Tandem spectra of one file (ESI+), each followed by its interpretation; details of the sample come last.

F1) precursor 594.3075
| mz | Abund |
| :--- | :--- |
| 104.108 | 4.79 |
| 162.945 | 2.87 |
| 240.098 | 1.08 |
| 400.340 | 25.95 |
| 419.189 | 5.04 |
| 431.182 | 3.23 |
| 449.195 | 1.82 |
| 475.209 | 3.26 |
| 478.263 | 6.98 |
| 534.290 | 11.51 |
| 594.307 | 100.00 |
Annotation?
Losses from the precursor: C2H4O2 to 534.290. By mass alone: 104.108 C5H14NO+. Commonly read as 104.108 (choline), though other structures fit. Eluted at 93 s.

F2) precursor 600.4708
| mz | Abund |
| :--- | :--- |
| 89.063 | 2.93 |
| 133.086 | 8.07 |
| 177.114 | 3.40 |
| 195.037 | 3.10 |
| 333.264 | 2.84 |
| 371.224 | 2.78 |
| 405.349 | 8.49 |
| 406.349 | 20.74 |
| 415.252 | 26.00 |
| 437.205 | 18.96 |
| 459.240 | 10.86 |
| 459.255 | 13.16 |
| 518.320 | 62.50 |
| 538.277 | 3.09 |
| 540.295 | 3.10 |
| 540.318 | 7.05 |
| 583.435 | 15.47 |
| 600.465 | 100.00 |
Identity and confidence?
Ion formula probably C30H66NO10+. A better scan would help confirm this. Eluted at 93 s.

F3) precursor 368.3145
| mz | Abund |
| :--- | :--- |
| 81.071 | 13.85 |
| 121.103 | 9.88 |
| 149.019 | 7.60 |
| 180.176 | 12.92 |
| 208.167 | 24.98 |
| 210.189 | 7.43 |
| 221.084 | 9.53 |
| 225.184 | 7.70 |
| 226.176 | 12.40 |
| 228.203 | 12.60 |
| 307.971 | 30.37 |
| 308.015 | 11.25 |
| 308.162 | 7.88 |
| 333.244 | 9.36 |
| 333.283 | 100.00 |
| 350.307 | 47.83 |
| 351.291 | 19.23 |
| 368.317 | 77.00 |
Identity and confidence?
Composition C22H42NO3+; not identified further. Eluted at 100 s.

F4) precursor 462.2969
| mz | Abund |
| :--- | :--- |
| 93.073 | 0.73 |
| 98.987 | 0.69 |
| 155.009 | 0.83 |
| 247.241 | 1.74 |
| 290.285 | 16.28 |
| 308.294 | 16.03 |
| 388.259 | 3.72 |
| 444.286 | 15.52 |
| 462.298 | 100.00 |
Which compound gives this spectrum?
A weak lead: LPE O-18:3, C23H44NO6P, [M+H]+. Another ion of the same compound would help confirm this. Eluted at 100 s.
Peak formulas, by exact mass: 247.241: C18H31+ | 290.285: C20H36N+ | 308.294: C20H38NO+ | 388.259: C20H39NO4P+ | 444.286: C23H43NO5P+ | 462.298: C23H45NO6P+ (precursor)

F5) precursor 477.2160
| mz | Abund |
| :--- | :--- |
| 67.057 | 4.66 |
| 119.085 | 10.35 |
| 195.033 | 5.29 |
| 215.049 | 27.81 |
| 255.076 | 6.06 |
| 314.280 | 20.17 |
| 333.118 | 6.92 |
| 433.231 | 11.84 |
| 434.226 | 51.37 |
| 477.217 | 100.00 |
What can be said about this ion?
Ion formula probably C22H39O7P2+. A better scan would help confirm this. Eluted at 100 s.

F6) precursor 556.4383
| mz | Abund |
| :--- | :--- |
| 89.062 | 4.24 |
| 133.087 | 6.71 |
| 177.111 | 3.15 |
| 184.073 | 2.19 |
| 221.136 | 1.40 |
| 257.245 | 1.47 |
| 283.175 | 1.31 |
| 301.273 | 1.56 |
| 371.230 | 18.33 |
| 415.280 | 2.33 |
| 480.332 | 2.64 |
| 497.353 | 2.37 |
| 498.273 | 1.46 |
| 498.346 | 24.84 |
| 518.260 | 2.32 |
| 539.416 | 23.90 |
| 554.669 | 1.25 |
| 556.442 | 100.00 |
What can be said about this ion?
Composition C28H62NO9+; not identified further. Class: Organooxygen compounds. Eluted at 102 s.
Peak formulas, by exact mass: 133.087: C6H13O3+ | 283.175: C12H27O7+ | 301.273: C18H37O3+ | 371.230: C16H35O9+ | 539.416: C28H59O9+ | 556.442: C28H62NO9+ (precursor)

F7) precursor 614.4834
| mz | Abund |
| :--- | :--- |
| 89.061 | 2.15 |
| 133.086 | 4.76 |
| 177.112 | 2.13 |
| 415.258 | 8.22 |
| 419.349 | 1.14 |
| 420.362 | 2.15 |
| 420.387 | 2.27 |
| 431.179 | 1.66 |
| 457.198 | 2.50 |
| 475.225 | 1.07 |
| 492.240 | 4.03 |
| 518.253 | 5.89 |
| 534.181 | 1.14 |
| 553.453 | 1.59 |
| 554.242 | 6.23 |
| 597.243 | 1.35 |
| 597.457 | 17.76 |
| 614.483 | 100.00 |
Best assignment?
Ion formula probably C31H68NO10+. A better scan would help confirm this. Eluted at 104 s.
Peak formulas, by exact mass: 89.061: C4H9O2+ | 133.086: C6H13O3+ | 177.112: C8H17O4+ | 415.258: C18H39O10+ | 597.457: C31H65O10+ | 614.483: C31H68NO10+ (precursor)
Possible structures for C31H64O10 [M+NH4]+ (probability): CCCCCCCCCCCCCOCCOCCOCCOCCOCCOCCOCCOCCOCCO, p=7% | CC(C)CCCCCCCCCCOCCOCCOCCOCCOCCOCCOCCOCCOCCO, p=3% | CCCCCCCCCCCC(C)OCCOCCOCCOCCOCCOCCOCCOCCOCCO (in silico), p=3% | other, p=87%

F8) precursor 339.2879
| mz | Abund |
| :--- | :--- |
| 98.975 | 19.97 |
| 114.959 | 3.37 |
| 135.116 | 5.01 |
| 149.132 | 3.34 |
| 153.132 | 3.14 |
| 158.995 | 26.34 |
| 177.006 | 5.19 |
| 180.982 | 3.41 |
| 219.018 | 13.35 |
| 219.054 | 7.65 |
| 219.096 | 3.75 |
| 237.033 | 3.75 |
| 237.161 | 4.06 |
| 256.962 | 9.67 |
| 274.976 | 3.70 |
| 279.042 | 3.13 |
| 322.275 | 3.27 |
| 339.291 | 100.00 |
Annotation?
Ion formula probably C21H39O3+. Eluted at 105 s.

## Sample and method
Sample origin: Mus musculus
Material: Sciatic Nerve
Health: diabetic
Genotype: db/db diabetic
Method: positive ion mode
Dataset: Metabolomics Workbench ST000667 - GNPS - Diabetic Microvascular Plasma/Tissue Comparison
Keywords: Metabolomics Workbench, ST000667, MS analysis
